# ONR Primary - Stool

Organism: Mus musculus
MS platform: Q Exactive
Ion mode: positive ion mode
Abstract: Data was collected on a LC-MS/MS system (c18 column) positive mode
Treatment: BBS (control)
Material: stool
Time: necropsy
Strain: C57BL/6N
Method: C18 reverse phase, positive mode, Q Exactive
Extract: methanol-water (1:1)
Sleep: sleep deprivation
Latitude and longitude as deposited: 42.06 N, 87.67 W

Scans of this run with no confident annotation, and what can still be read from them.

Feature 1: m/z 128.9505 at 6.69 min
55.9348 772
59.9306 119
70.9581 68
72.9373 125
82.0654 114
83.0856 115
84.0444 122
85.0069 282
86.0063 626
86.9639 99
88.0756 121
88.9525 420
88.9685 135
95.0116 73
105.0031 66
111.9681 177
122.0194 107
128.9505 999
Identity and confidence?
Likely inorganic or metal-containing ion.

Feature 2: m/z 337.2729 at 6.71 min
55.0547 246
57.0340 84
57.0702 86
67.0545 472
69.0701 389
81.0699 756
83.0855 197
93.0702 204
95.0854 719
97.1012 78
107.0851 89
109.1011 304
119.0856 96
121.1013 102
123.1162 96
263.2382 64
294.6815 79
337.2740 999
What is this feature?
A weak lead: MG 18:2, C21H38O4, [M+H-H2O]+.
Peaks:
  55.0547: C4H7+
  57.0340: C3H5O+
  57.0702: C4H9+
  67.0545: C5H7+
  69.0701: C5H9+
  81.0699: C6H9+
  83.0855: C6H11+
  93.0702: C7H9+
  95.0854: C7H11+
  97.1012: C7H13+
  107.0851: C8H11+
  109.1011: C8H13+
  119.0856: C9H11+
  121.1013: C9H13+
  123.1162: C9H15+
  337.2740: C21H37O3+ precursor

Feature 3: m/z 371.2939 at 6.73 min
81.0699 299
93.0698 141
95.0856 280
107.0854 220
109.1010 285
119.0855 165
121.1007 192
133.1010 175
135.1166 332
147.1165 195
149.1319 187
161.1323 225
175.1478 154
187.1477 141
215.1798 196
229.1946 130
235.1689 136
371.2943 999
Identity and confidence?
[M+H-2H2O]+ of C25H42O4; probably Methyl Deoxycholate, COC(=O)CCC(C)C1CCC2C3CCC4CC(O)CCC4(C)C3CC(O)C12C or a near isomer. Class: Steroids and steroid derivatives.
Peaks:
  81.0699: C6H9+
  93.0698: C7H9+
  95.0856: C7H11+
  107.0854: C8H11+
  109.1010: C8H13+
  119.0855: C9H11+
  121.1007: C9H13+
  133.1010: C10H13+
  135.1166: C10H15+
  147.1165: C11H15+
  149.1319: C11H17+
  161.1323: C12H17+
  175.1478: C13H19+
  187.1477: C14H19+
  215.1798: C16H23+
  229.1946: C17H25+
  235.1689: C15H23O2+
  371.2943: C25H39O2+ precursor
Candidates, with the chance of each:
  Methyl Deoxycholate, COC(=O)CCC(C)C1CCC2C3CCC4CC(O)CCC4(C)C3CC(O)C12C as [M+H-2H2O]+ 0.30
  COC(=O)CCC(C)C1CCC2C3C(O)CC4CC(O)CCC4(C)C3CCC12C as [M+H-2H2O]+ 0.06
  COC(=O)CCC(C)C1CCC2C3CCC4C=CCCC4(C)C3CC(O)C12C as [M+H-H2O]+ 0.05
  COC(=O)CCC(C)C1CCC2C3CCC4CC(O)CCC4(C)C3C(O)CC12C as [M+H-2H2O]+ 0.05
  CC(CCC(=O)O)C1(C)CCC2C3C(O)CC4CC(O)CCC4(C)C3CCC21C as [M+H-2H2O]+ 0.03
  other 0.51

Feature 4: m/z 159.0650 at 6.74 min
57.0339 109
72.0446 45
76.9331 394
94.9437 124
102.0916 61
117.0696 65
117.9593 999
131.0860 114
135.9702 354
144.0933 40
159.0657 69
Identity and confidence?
Likely inorganic or metal-containing ion.

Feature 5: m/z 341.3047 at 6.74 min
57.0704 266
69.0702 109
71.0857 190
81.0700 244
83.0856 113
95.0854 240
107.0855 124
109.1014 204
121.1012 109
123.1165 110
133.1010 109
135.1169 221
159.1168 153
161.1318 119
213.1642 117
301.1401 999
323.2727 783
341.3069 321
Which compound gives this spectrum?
Best ion formula, uncertain: C21H41O3+. A better scan would help confirm this.
Peaks:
  57.0704: C4H9+
  69.0702: C5H9+
  71.0857: C5H11+
  81.0700: C6H9+
  83.0856: C6H11+
  95.0854: C7H11+
  107.0855: C8H11+
  109.1014: C8H13+
  121.1012: C9H13+
  123.1165: C9H15+
  133.1010: C10H13+
  135.1169: C10H15+
  159.1168: C12H15+
  161.1318: C12H17+
  341.3069: C21H41O3+ precursor

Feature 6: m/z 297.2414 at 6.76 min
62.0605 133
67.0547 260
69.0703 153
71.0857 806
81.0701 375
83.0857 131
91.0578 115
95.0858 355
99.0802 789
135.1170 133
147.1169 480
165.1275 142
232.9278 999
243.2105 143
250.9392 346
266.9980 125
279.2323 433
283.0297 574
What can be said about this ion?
Composition C18H33O3+; not identified further.
Peaks:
  67.0547: C5H7+
  69.0703: C5H9+
  71.0857: C5H11+
  81.0701: C6H9+
  83.0857: C6H11+
  95.0858: C7H11+
  99.0802: C6H11O+
  135.1170: C10H15+
  147.1169: C11H15+
  165.1275: C11H17O+
  243.2105: C18H27+
  279.2323: C18H31O2+

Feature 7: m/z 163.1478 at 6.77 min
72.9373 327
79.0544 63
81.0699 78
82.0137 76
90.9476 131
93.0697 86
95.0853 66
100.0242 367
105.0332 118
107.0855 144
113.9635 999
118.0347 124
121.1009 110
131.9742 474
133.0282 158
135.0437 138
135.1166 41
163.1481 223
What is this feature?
Composition C12H19+; not identified further. A better scan would help confirm this. Some main peaks are unassigned, so the spectrum may be mixed.

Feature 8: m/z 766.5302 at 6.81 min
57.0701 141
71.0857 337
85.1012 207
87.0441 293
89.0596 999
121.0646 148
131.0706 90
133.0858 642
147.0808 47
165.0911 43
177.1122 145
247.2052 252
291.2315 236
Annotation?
Tentatively CCCCCCCCCc1ccc(OCCOCCOCCOCCOCCOCCOCCOCCOCCOCCOCCOCCO)cc1 or a related isomer (C39H72O13, [M+NH4]+). Class: Phenol ethers.
Peaks:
  57.0701: C4H9+
  71.0857: C5H11+
  85.1012: C6H13+
  87.0441: C4H7O2+
  89.0596: C4H9O2+
  121.0646: C8H9O+
  131.0706: C6H11O3+
  133.0858: C6H13O3+
  147.0808: C10H11O+
  165.0911: C10H13O2+
  177.1122: C8H17O4+
  247.2052: C17H27O+
  291.2315: C19H31O2+
Candidates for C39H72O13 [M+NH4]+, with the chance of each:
  CCCCCCCCCc1ccc(OCCOCCOCCOCCOCCOCCOCCOCCOCCOCCOCCOCCO)cc1 0.34
  CCCCCCC(C)(C)c1ccc(OCCOCCOCCOCCOCCOCCOCCOCCOCCOCCOCCOCCO)cc1 0.10
  CCC(C)CCC(CC)c1ccc(OCCOCCOCCOCCOCCOCCOCCOCCOCCOCCOCCOCCO)cc1 0.06
  CCCCC(CCCC)c1ccc(OCCOCCOCCOCCOCCOCCOCCOCCOCCOCCOCCOCCO)cc1 0.03
  other 0.47

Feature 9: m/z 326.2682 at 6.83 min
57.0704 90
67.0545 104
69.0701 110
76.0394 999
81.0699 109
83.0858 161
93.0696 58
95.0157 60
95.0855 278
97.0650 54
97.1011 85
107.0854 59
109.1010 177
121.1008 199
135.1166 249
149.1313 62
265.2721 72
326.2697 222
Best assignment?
Likely the lipid FA 17:1 amide of glycine (C19H35NO3, [M+H]+).
Peaks:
  57.0704: C4H9+
  67.0545: C5H7+
  69.0701: C5H9+
  76.0394: C2H6NO2+
  81.0699: C6H9+
  83.0858: C6H11+
  93.0696: C7H9+
  95.0855: C7H11+
  97.0650: C6H9O+
  97.1011: C7H13+
  107.0854: C8H11+
  109.1010: C8H13+
  121.1008: C9H13+
  135.1166: C10H15+
  326.2697: C19H36NO3+ precursor

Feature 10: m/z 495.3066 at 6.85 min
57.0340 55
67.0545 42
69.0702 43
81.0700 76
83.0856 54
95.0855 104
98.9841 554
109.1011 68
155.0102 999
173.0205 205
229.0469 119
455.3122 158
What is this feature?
C24H48O8P+; most likely C24H47O8P as [M+H]+. No structure assigned. Class: Glycerophospholipids.
Peaks:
  57.0340: C3H5O+
  67.0545: C5H7+
  69.0702: C5H9+
  81.0700: C6H9+
  83.0856: C6H11+
  95.0855: C7H11+
  98.9841: H4O4P+
  109.1011: C8H13+
  155.0102: C3H8O5P+
  173.0205: C3H10O6P+
  229.0469: C6H14O7P+

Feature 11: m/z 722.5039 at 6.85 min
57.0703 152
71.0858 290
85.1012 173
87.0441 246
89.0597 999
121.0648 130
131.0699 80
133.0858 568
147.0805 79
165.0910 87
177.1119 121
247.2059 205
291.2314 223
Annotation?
Tentatively CCCCCCCCCc1ccc(OCCOCCOCCOCCOCCOCCOCCOCCOCCOCCOCCO)cc1 or a related isomer (C37H68O12, [M+NH4]+). Class: Phenol ethers.
Peaks:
  57.0703: C4H9+
  71.0858: C5H11+
  85.1012: C6H13+
  87.0441: C4H7O2+
  89.0597: C4H9O2+
  121.0648: C8H9O+
  131.0699: C6H11O3+
  133.0858: C6H13O3+
  147.0805: C10H11O+
  165.0910: C10H13O2+
  177.1119: C8H17O4+
  247.2059: C17H27O+
  291.2314: C19H31O2+
Candidates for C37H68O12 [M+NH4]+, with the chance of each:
  CCCCCCCCCc1ccc(OCCOCCOCCOCCOCCOCCOCCOCCOCCOCCOCCO)cc1 0.37
  CCCCCCC(C)(C)c1ccc(OCCOCCOCCOCCOCCOCCOCCOCCOCCOCCOCCO)cc1 0.11
  CCC(C)CCC(CC)c1ccc(OCCOCCOCCOCCOCCOCCOCCOCCOCCOCCOCCO)cc1 0.06
  other 0.46

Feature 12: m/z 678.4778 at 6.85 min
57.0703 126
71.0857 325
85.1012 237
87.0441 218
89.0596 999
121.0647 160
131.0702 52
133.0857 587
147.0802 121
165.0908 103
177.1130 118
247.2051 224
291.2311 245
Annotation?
Tentatively CC(C)CCCCCCc1ccc(OCCOCCOCCOCCOCCOCCOCCOCCOCCOCCO)cc1 or a related isomer (C35H64O11, [M+NH4]+). Class: Phenol ethers.
Peaks:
  57.0703: C4H9+
  71.0857: C5H11+
  85.1012: C6H13+
  87.0441: C4H7O2+
  89.0596: C4H9O2+
  121.0647: C8H9O+
  131.0702: C6H11O3+
  133.0857: C6H13O3+
  147.0802: C10H11O+
  165.0908: C10H13O2+
  177.1130: C8H17O4+
  247.2051: C17H27O+
  291.2311: C19H31O2+
Candidates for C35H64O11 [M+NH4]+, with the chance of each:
  CCCCCCCCCc1ccc(OCCOCCOCCOCCOCCOCCOCCOCCOCCOCCO)cc1 0.29
  CCCCCCC(C)(C)c1ccc(OCCOCCOCCOCCOCCOCCOCCOCCOCCOCCO)cc1 0.14
  CC(C)C(C)CC(C)(C)c1ccc(OCCOCCOCCOCCOCCOCCOCCOCCOCCOCCO)cc1 0.06
  CC(C)CCCCCCc1ccc(OCCOCCOCCOCCOCCOCCOCCOCCOCCOCCO)cc1 0.03
  other 0.48

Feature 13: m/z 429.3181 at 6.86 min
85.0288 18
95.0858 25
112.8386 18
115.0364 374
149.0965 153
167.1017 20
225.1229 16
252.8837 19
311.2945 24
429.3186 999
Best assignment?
Best ion formula, uncertain: C22H46NaO6+. A better scan would help confirm this.
Peaks:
  85.0288: C4H5O2+
  95.0858: C7H11+
  115.0364: C3H8NaO3+
  149.0965: C10H13O+
  311.2945: C20H39O2+
  429.3186: C22H46NaO6+ precursor

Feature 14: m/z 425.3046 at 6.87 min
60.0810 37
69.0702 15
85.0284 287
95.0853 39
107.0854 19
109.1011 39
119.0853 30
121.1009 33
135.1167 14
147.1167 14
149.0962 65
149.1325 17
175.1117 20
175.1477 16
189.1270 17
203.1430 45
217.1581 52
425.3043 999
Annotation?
C28H41O3+; most likely C28H40O3 as [M+H]+. No structure assigned.
Peaks:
  69.0702: C5H9+
  85.0284: C4H5O2+
  95.0853: C7H11+
  107.0854: C8H11+
  109.1011: C8H13+
  119.0853: C9H11+
  121.1009: C9H13+
  135.1167: C10H15+
  147.1167: C11H15+
  149.0962: C10H13O+
  149.1325: C11H17+
  175.1117: C12H15O+
  175.1477: C13H19+
  189.1270: C13H17O+
  203.1430: C14H19O+
  217.1581: C15H21O+
  425.3043: C28H41O3+ precursor

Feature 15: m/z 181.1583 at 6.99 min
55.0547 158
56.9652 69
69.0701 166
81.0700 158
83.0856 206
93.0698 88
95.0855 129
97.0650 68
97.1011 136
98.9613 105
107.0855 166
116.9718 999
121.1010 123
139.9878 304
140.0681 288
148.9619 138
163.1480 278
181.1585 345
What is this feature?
Composition C12H21O+; not identified further.
